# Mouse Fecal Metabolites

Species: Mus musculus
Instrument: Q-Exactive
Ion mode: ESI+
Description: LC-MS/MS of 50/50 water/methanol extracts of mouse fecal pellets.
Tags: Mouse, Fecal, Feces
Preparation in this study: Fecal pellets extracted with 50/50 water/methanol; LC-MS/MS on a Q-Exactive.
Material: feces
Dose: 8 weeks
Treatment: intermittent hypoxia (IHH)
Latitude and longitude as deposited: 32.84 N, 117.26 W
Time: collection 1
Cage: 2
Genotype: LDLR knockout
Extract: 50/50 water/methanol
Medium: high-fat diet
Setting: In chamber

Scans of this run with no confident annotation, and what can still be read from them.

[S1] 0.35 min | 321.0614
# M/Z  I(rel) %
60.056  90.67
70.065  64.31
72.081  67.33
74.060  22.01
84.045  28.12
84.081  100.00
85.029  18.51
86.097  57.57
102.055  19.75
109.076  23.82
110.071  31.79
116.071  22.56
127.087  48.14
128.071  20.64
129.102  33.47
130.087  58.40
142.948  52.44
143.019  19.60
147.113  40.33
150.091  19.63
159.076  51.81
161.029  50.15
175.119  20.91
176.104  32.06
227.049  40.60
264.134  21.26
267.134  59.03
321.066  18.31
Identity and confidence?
By mass alone: 116.071 C5H10NO2+, 109.076 C6H9N2+, 102.055 C4H8NO2+, 86.097 C5H12N+, 85.029 C4H5O2+, 84.081 C5H10N+, 84.045 C4H6NO+, 74.060 C3H8NO+, 72.081 C4H10N+, 70.065 C4H8N+. Commonly read as 86.097 (leucine or isoleucine immonium), 84.081 (lysine or pipecolate immonium), 84.045 (glutamate or glutamine fragment), though other structures fit.

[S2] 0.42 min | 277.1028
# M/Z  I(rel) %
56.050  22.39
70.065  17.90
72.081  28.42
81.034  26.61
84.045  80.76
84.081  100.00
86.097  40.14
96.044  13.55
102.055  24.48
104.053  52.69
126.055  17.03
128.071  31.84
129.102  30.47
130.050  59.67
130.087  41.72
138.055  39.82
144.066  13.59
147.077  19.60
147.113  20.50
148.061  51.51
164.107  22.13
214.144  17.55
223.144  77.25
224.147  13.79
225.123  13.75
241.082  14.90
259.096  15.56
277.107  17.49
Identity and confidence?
[M+H]+ of C10H16N2O7; a weak lead is .gamma.-Glutamyl-L-glutamic Acid, NC(CCC(=O)NC(CCC(=O)O)C(=O)O)C(=O)O or something close to it.
Peaks:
56.050 = C3H6N+
70.065 = C4H8N+
72.081 = C4H10N+
81.034 = C5H5O+
84.045 = C4H6NO+
84.081 = C5H10N+
86.097 = C5H12N+
96.044 = C5H6NO+
102.055 = C4H8NO2+
126.055 = C6H8NO2+
128.071 = C6H10NO2+
129.102 = C6H13N2O+
130.050 = C5H8NO3+
130.087 = C6H12NO2+
138.055 = C7H8NO2+
144.066 = C6H10NO3+
147.077 = C5H11N2O3+
147.113 = C6H15N2O2+
148.061 = C5H10NO4+
241.082 = C10H13N2O5+
Structure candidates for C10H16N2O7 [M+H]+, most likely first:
.gamma.-Glutamyl-L-glutamic Acid, NC(CCC(=O)NC(CCC(=O)O)C(=O)O)C(=O)O 0.34
Glu-glu, NC(CCC(=O)O)C(=O)NC(CCC(=O)O)C(=O)O 0.05
other 0.61

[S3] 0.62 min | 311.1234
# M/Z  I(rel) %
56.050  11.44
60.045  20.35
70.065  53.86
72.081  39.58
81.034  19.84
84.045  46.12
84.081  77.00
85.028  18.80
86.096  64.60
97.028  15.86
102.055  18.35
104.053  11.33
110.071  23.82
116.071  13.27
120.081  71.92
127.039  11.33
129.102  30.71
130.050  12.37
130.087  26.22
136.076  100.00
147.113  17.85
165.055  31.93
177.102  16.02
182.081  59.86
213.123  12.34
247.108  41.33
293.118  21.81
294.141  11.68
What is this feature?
[M+H]+ of C14H18N2O6; probably alpha-Glutamyl-Tyrosine, NC(CCC(=O)O)C(=O)NC(Cc1ccc(O)cc1)C(=O)O or a near isomer.
Peaks:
56.050 = C3H6N+
60.045 = C2H6NO+
70.065 = C4H8N+
72.081 = C4H10N+
81.034 = C5H5O+
84.045 = C4H6NO+
84.081 = C5H10N+
85.028 = C4H5O2+
86.096 = C5H12N+
97.028 = C5H5O2+
102.055 = C4H8NO2+
116.071 = C5H10NO2+
120.081 = C8H10N+
127.039 = C6H7O3+
129.102 = C6H13N2O+
130.050 = C5H8NO3+
130.087 = C6H12NO2+
136.076 = C8H10NO+
147.113 = C6H15N2O2+
165.055 = C9H9O3+
177.102 = C10H13N2O+
182.081 = C9H12NO3+
213.123 = C10H17N2O3+
247.108 = C13H15N2O3+
Structure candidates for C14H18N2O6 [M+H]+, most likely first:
alpha-Glutamyl-Tyrosine, NC(CCC(=O)O)C(=O)NC(Cc1ccc(O)cc1)C(=O)O 0.25
Glutamyltyrosine, NC(CCC(=O)NC(Cc1ccc(O)cc1)C(=O)O)C(=O)O 0.13
tyrosylglutamic acid, NC(Cc1ccc(O)cc1)C(=O)NC(CCC(=O)O)C(=O)O 0.05
other 0.57

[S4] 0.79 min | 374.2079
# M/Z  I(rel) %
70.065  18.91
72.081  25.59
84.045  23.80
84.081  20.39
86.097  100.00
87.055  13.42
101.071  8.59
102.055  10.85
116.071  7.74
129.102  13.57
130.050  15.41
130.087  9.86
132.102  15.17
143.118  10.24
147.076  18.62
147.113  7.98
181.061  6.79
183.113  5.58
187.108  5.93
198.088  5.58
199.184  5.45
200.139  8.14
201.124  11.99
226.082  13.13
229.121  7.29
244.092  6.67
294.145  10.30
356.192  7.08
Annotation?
Tentative formulas, best first: C20H28N3O4+ (100% of fragment height). By mass alone: 130.050 C5H8NO3+, 116.071 C5H10NO2+, 102.055 C4H8NO2+, 101.071 C4H9N2O+, 87.055 C3H7N2O+, 86.097 C5H12N+, 84.081 C5H10N+, 84.045 C4H6NO+, 72.081 C4H10N+, 70.065 C4H8N+. Commonly read as 86.097 (leucine or isoleucine immonium), 84.081 (lysine or pipecolate immonium), 84.045 (glutamate or glutamine fragment), though other structures fit.

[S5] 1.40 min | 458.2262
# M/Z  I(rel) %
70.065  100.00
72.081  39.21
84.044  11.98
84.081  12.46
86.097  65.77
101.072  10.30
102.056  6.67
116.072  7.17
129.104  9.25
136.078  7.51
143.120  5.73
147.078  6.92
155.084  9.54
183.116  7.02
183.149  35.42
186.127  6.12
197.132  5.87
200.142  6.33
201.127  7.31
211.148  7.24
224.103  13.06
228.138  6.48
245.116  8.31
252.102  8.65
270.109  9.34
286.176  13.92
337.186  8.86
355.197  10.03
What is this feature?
C19H32N5O8+; most likely C19H31N5O8 as [M+H]+. No structure assigned. This scan alone may not settle the call.
Peaks:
70.065 = C4H8N+
72.081 = C4H10N+
84.044 = C4H6NO+
84.081 = C5H10N+
86.097 = C5H12N+
101.072 = C4H9N2O+
102.056 = C4H8NO2+
116.072 = C5H10NO2+
183.116 = C14H15+
183.149 = C10H19N2O+
186.127 = C13H16N+
197.132 = C15H17+
200.142 = C14H18N+
201.127 = C14H17O+
211.148 = C16H19+
224.103 = C10H14N3O3+
228.138 = C15H18NO+
245.116 = C15H17O3+
252.102 = C16H14NO2+
270.109 = C11H16N3O5+
286.176 = C13H24N3O4+
355.197 = C16H27N4O5+

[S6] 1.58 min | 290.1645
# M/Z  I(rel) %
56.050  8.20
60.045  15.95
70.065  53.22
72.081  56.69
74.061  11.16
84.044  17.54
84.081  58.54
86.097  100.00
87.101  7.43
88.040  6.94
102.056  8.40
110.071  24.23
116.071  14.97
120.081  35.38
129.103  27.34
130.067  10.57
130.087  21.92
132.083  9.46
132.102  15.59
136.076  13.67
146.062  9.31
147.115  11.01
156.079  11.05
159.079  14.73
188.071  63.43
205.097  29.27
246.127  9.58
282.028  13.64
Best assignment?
By mass alone: 120.081 C8H10N+, 116.071 C5H10NO2+, 102.056 C4H8NO2+, 88.040 C3H6NO2+, 86.097 C5H12N+, 84.081 C5H10N+, 84.044 C4H6NO+, 74.061 C3H8NO+, 72.081 C4H10N+, 70.065 C4H8N+, 60.045 C2H6NO+, 56.050 C3H6N+. Commonly read as 120.081 (phenylalanine immonium), 86.097 (leucine or isoleucine immonium), 84.081 (lysine or pipecolate immonium), though other structures fit.

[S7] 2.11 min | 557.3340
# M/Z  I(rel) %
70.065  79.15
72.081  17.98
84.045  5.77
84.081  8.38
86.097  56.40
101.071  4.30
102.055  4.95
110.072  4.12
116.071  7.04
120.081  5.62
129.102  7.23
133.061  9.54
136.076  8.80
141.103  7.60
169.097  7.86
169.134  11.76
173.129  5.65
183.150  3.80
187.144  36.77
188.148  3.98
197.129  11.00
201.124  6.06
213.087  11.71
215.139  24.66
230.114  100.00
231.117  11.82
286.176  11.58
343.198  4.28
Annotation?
By mass alone: 120.081 C8H10N+, 116.071 C5H10NO2+, 86.097 C5H12N+, 84.081 C5H10N+, 84.045 C4H6NO+, 72.081 C4H10N+, 70.065 C4H8N+. Commonly read as 86.097 (leucine or isoleucine immonium), 70.065 (proline immonium), though other structures fit.

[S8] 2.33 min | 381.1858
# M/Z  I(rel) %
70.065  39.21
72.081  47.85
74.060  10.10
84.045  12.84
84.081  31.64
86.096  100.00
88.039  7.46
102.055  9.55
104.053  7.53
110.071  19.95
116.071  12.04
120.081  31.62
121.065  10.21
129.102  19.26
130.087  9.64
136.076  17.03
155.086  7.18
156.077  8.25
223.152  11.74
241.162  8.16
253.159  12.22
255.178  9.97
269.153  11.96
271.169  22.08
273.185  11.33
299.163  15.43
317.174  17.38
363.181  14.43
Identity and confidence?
Best ion formula, uncertain: C15H29N2O9+. This spectrum alone may not be enough to confirm it.
Peaks:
70.065 = C4H8N+
72.081 = C4H10N+
74.060 = C3H8NO+
84.045 = C4H6NO+
84.081 = C5H10N+
86.096 = C5H12N+
88.039 = C3H6NO2+
102.055 = C4H8NO2+
116.071 = C5H10NO2+
120.081 = C8H10N+
121.065 = C8H9O+
129.102 = C6H13N2O+
130.087 = C6H12NO2+
136.076 = C8H10NO+
155.086 = C12H11+

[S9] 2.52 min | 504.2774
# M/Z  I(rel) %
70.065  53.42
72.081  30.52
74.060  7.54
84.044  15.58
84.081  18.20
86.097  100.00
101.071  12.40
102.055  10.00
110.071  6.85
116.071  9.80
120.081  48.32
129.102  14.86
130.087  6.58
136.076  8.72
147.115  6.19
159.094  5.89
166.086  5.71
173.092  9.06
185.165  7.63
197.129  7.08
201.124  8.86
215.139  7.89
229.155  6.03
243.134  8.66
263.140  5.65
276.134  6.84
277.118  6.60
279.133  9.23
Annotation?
Best ion formula, uncertain: C25H38N5O6+.
Peaks:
70.065 = C4H8N+
72.081 = C4H10N+
74.060 = C3H8NO+
84.044 = C4H6NO+
84.081 = C5H10N+
86.097 = C5H12N+
101.071 = C4H9N2O+
102.055 = C4H8NO2+
110.071 = C5H8N3+
116.071 = C5H10NO2+
120.081 = C8H10N+
129.102 = C6H13N2O+
130.087 = C6H12NO2+
136.076 = C8H10NO+
166.086 = C9H12NO2+
173.092 = C7H13N2O3+
185.165 = C10H21N2O+
197.129 = C10H17N2O2+
201.124 = C9H17N2O3+
215.139 = C10H19N2O3+
229.155 = C11H21N2O3+
243.134 = C11H19N2O4+
263.140 = C14H19N2O3+
276.134 = C14H18N3O3+
277.118 = C14H17N2O4+

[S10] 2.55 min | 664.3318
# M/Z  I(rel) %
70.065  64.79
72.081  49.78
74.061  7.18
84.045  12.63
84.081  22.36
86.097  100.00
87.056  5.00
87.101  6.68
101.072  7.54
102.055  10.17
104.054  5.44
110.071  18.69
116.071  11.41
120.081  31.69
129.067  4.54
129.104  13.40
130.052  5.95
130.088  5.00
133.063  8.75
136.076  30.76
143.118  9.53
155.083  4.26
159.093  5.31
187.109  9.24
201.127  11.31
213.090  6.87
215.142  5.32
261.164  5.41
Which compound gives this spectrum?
By mass alone: 120.081 C8H10N+, 116.071 C5H10NO2+, 102.055 C4H8NO2+, 101.072 C4H9N2O+, 87.056 C3H7N2O+, 86.097 C5H12N+, 84.081 C5H10N+, 84.045 C4H6NO+, 74.061 C3H8NO+, 72.081 C4H10N+, 70.065 C4H8N+. Commonly read as 120.081 (phenylalanine immonium), 86.097 (leucine or isoleucine immonium), 84.081 (lysine or pipecolate immonium), though other structures fit.

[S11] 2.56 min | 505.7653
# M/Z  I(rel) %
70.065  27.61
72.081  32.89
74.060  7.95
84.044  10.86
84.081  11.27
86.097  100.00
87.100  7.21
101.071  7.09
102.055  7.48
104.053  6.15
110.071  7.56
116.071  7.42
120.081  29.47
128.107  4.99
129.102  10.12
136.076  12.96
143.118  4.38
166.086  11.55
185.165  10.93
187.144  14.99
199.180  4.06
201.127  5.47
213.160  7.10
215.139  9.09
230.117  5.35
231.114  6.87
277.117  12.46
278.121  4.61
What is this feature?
By mass alone: 120.081 C8H10N+, 116.071 C5H10NO2+, 102.055 C4H8NO2+, 101.071 C4H9N2O+, 86.097 C5H12N+, 84.081 C5H10N+, 84.044 C4H6NO+, 74.060 C3H8NO+, 72.081 C4H10N+, 70.065 C4H8N+. Commonly read as 120.081 (phenylalanine immonium), 86.097 (leucine or isoleucine immonium), 70.065 (proline immonium), though other structures fit.

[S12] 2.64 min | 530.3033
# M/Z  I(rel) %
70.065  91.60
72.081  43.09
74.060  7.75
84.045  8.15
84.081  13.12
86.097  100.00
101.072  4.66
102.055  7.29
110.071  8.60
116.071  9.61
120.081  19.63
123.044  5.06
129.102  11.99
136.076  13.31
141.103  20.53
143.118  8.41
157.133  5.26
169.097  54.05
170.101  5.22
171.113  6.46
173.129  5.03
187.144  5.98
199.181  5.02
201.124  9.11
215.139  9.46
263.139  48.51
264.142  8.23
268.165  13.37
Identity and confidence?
By mass alone: 120.081 C8H10N+, 116.071 C5H10NO2+, 102.055 C4H8NO2+, 86.097 C5H12N+, 84.081 C5H10N+, 84.045 C4H6NO+, 74.060 C3H8NO+, 72.081 C4H10N+, 70.065 C4H8N+. Commonly read as 120.081 (phenylalanine immonium), 86.097 (leucine or isoleucine immonium), 70.065 (proline immonium), though other structures fit.

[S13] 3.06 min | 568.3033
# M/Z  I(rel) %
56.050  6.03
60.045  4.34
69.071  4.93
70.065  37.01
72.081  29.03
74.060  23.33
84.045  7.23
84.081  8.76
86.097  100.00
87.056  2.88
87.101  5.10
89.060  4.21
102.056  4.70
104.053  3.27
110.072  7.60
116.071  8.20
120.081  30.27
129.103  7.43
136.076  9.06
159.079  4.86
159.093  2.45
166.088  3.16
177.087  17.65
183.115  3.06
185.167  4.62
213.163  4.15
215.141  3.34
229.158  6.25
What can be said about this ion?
By mass alone: 120.081 C8H10N+, 116.071 C5H10NO2+, 86.097 C5H12N+, 84.081 C5H10N+, 84.045 C4H6NO+, 74.060 C3H8NO+, 72.081 C4H10N+, 70.065 C4H8N+, 56.050 C3H6N+. Commonly read as 120.081 (phenylalanine immonium), 70.065 (proline immonium), though other structures fit.

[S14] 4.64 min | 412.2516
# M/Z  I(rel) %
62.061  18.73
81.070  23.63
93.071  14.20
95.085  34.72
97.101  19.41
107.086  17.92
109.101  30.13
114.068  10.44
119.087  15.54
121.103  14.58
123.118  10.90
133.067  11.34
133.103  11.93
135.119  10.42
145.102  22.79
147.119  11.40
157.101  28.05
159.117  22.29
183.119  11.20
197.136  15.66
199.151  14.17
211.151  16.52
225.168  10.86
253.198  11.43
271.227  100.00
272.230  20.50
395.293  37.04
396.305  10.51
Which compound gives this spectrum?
By mass alone: 159.117 C12H15+, 157.101 C12H13+, 145.102 C11H13+, 123.118 C9H15+, 121.103 C9H13+, 109.101 C8H13+, 107.086 C8H11+, 97.101 C7H13+, 95.085 C7H11+, 93.071 C7H9+, 81.070 C6H9+, 62.061 C2H8NO+.

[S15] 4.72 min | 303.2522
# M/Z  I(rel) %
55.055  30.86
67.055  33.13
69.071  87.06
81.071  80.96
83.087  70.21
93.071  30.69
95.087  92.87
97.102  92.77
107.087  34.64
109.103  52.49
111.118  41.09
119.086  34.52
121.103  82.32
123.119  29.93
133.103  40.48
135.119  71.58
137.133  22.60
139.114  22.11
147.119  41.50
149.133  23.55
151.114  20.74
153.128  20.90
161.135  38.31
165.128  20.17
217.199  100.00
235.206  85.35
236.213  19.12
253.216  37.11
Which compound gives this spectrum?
C17H35O4+; most likely C17H34O4 as [M+H]+. No structure assigned.
Peaks:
55.055 = C4H7+
67.055 = C5H7+
69.071 = C5H9+
81.071 = C6H9+
83.087 = C6H11+
93.071 = C7H9+
95.087 = C7H11+
97.102 = C7H13+
107.087 = C8H11+
119.086 = C9H11+
137.133 = C10H17+
149.133 = C11H17+
153.128 = C10H17O+
165.128 = C11H17O+
235.206 = C16H27O+
253.216 = C16H29O2+
Structure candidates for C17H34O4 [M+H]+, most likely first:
methyl 10,16-dihydroxyhexadecanoate, COC(=O)CCCCCCCCC(O)CCCCCCO 0.28
methyl 9,16-dihydroxyhexadecanoate, COC(=O)CCCCCCCC(O)CCCCCCCO 0.14
methyl 7,16-dihydroxyhexadecanoate, COC(=O)CCCCCC(O)CCCCCCCCCO 0.04
methyl 8,16-dihydroxyhexadecanoate, COC(=O)CCCCCCC(O)CCCCCCCCO 0.03
other 0.51

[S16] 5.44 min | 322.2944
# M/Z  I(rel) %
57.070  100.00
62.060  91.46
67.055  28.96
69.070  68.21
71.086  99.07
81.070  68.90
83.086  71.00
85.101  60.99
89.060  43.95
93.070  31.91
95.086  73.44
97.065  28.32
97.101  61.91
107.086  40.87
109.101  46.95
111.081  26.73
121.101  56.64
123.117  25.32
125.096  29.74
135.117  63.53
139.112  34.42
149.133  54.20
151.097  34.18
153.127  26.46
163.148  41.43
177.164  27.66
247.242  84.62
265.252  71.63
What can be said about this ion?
By mass alone: 121.101 C9H13+, 109.101 C8H13+, 107.086 C8H11+, 97.101 C7H13+, 95.086 C7H11+, 93.070 C7H9+, 89.060 C4H9O2+, 85.101 C6H13+, 83.086 C6H11+, 81.070 C6H9+, 71.086 C5H11+, 69.070 C5H9+, 67.055 C5H7+, 62.060 C2H8NO+, 57.070 C4H9+. Commonly read as 89.060 (polyethylene glycol unit), though other structures fit.

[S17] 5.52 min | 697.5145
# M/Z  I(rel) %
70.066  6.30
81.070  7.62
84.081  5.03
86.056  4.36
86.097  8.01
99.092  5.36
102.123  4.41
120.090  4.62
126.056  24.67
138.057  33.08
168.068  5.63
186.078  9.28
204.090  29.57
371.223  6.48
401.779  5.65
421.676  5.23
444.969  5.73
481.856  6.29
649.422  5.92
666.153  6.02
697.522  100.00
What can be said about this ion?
By mass alone: 99.092 C5H11N2+, 86.097 C5H12N+, 84.081 C5H10N+, 81.070 C6H9+, 70.066 C4H8N+. Commonly read as 86.097 (leucine or isoleucine immonium), 84.081 (lysine or pipecolate immonium), 70.066 (proline immonium), though other structures fit.

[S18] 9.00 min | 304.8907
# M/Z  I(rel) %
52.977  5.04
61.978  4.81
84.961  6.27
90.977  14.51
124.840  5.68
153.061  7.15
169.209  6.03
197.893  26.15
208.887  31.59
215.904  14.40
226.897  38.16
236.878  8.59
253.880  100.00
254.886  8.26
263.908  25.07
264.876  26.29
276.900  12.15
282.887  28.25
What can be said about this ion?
Likely inorganic or metal-containing ion.
